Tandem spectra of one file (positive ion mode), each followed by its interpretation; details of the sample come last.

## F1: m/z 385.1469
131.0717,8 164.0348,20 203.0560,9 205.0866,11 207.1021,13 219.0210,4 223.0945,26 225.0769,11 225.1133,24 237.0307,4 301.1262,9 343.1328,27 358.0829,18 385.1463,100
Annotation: Tentative composition C16H26NaO9+. Retention 101 s.

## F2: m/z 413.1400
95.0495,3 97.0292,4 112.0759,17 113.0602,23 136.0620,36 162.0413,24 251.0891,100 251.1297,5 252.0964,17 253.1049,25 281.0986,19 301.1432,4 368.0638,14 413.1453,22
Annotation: Mass differences fit C5H8O4 to 281.0986. By mass alone: 162.0413 C6H4N5O+, 136.0620 C5H6N5+, 113.0602 C6H9O2+, 112.0759 C6H10NO+. Ranked ion formulas (unconfirmed): C19H21N6O3S+, score 0.16. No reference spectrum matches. Retention 102 s.

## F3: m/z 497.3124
84.0809,10 [C5H10N+] 98.0975,11 [C6H12N+] 107.0503,9 112.1121,31 [C7H14N+] 129.1387,27 [C7H17N2+] 140.0684,24 [C5H8N4O+•] 147.0444,16 [C9H7O2+] 155.1187,9 [C8H15N2O+] 171.0652,19 [C8H11O4+] 204.1026,14 [C12H14NO2+] 351.2803,8 [C24H35N2+] 362.2449,13 [C20H32N3O3+] 377.2561,24 497.3122,100 [C28H41N4O4+ (precursor)]
Annotation: Ion C28H41N4O4+, likely [M+H]+ of C28H40N4O4; structure open. (p = 0.89). Retention 111 s.
Possible structures for C28H40N4O4 [M+H]+ (probability): O=C1CC(c2ccc(O)cc2)NCCCNCCCCN(C(=O)CCc2ccc(O)cc2)CCCN1 (in silico): 20%; none of these: 80%

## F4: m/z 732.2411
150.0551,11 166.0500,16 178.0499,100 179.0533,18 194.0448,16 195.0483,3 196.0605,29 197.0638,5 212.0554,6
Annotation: Ranked ion formulas (unconfirmed): C37H38N3O13+, score 0.15. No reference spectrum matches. Retention 117 s.

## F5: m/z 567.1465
110.0601,7 [C6H8NO+] 194.0449,100 [C9H8NO4+] 195.0482,12 196.0609,8 [C9H10NO4+] 224.0555,14 [C10H10NO5+] 225.0592,3
Annotation: Tentative composition C24H27N2O14+. (p = 0.51). Retention 120 s.

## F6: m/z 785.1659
194.0153,31 240.0177,70 254.0340,78 [C13H11KO3+•] 258.0292,59 [C12H11KO4+•] 262.0018,52 270.0285,64 272.0445,55 [C13H13KO4+•] 280.0124,70 282.0287,55 [C14H11KO4+•] 294.0282,100 312.0382,67 387.0507,34 429.0594,31 485.0493,69
Annotation: Tentative composition C30H38KN2O20+. This ion alone may not settle the call. (p = 0.74). Retention 123 s.

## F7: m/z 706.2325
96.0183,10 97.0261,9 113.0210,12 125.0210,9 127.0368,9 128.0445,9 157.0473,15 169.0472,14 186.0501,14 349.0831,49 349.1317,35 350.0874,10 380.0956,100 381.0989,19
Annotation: Ranked ion formulas (unconfirmed): C31H41NNaO16+, score 0.09. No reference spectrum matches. Retention 128 s.

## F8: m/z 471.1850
81.0342,9 [C5H5O+] 85.0285,59 [C4H5O2+] 97.0285,23 [C5H5O2+] 99.0450,12 [C5H7O2+] 103.0390,94 [C4H7O3+] 109.0296,16 127.0391,100 [C6H7O3+] 145.0496,65 [C6H9O4+] 147.0806,54 [C10H11O+] 161.0984,12 163.0602,44 [C6H11O5+] 309.1716,31 345.1357,6 447.3550,10
Annotation: Tentative composition C22H31O11+. (p = 0.51). Retention 159 s.

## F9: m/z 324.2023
85.0286,100 [C4H5O2+] 97.0295,28 109.0294,8 [C6H5O2+] 111.0813,7 [C7H11O+] 116.8822,6 121.1025,9 127.0405,43 145.0517,50 145.1243,36 146.0552,6 209.0811,7 232.9315,10 256.9090,10 307.1582,7
Annotation: Tentative composition C14H30NO7+. This ion alone may not settle the call. (p = 0.90). Retention 187 s.

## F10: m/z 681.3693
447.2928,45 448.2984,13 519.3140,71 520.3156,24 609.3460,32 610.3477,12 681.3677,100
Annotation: Ranked ion formulas (unconfirmed): C36H59O8P2+, score 0.10. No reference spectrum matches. Retention 202 s.

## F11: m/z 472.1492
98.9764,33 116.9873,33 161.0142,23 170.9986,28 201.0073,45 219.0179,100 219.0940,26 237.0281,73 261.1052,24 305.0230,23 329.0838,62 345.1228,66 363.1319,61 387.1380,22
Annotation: No formula scored well. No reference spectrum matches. Retention 205 s.

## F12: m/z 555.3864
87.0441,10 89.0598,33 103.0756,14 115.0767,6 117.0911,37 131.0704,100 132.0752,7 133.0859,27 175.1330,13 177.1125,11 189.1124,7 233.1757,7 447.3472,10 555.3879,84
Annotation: By mass alone: 133.0859 C6H13O3+, 131.0704 C6H11O3+, 117.0911 C6H13O2+, 103.0756 C5H11O2+, 89.0598 C4H9O2+, 87.0441 C4H7O2+. No formula scored well. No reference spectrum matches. Retention 328 s.

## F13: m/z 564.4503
81.0700,34 [C6H9+] 83.0857,21 [C6H11+] 95.0855,45 [C7H11+] 97.1012,24 [C7H13+] 109.1012,25 [C8H13+] 135.1169,19 [C10H15+] 282.2785,48 [C18H36NO+] 310.3094,40 [C20H40NO+] 363.3259,26 399.3471,40 [C24H47O4+] 437.3627,53 [C27H49O4+] 455.3734,46 [C27H51O5+] 529.4098,100 [C30H57O7+ (loss of H2O + NH3)] 530.4135,42
Annotation: Tentative composition C30H62NO8+. This scan alone may not settle the call. (p = 0.76). Retention 335 s.

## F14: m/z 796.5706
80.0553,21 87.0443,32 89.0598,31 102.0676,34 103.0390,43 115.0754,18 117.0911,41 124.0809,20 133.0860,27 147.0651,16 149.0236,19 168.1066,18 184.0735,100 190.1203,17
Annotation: By mass alone: 133.0860 C6H13O3+, 117.0911 C6H13O2+, 115.0754 C6H11O2+, 103.0390 C4H7O3+, 89.0598 C4H9O2+, 87.0443 C4H7O2+. No formula scored well. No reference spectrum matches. Retention 358 s.

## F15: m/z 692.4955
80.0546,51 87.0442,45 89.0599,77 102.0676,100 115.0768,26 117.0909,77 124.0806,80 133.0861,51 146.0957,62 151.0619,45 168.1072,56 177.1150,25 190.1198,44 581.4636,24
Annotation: By mass alone: 133.0861 C6H13O3+, 117.0909 C6H13O2+, 89.0599 C4H9O2+, 87.0442 C4H7O2+. No formula scored well. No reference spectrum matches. Retention 384 s.

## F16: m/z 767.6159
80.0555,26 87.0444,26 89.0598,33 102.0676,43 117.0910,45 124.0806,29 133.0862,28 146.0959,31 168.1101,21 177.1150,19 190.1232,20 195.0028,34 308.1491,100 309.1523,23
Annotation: By mass alone: 146.0959 C10H12N+, 133.0862 C6H13O3+, 117.0910 C6H13O2+, 89.0598 C4H9O2+, 87.0444 C4H7O2+. No formula scored well. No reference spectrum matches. Retention 402 s.

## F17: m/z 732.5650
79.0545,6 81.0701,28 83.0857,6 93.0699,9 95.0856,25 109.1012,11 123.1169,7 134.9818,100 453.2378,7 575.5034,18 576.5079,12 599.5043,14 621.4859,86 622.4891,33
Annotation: By mass alone: 123.1169 C9H15+, 109.1012 C8H13+, 95.0856 C7H11+, 93.0699 C7H9+, 83.0857 C6H11+, 81.0701 C6H9+, 79.0545 C6H7+. No formula scored well. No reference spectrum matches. Retention 406 s.

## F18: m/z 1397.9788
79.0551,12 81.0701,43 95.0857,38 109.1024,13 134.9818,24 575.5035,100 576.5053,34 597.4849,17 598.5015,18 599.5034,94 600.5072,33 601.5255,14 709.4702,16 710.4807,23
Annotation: By mass alone: 95.0857 C7H11+, 81.0701 C6H9+. No formula scored well. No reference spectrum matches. Retention 416 s.

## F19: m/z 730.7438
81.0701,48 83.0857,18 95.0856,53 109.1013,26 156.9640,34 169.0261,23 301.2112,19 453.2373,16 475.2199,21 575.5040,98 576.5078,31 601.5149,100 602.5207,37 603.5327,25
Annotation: Ion C49H96NO2+, likely [M+NH4]+ of C49H92O2; structure open. Some main peaks are unassigned, so the spectrum may be mixed. Retention 420 s.

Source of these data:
Species: Zea mays
Mass spectrometer: Q-Exactive
Preparation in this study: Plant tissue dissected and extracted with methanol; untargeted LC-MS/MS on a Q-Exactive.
Material: corn plant tissue
Extract: methanol
Treatment: untreated control
Study: Corn-Bacillus Interaction V
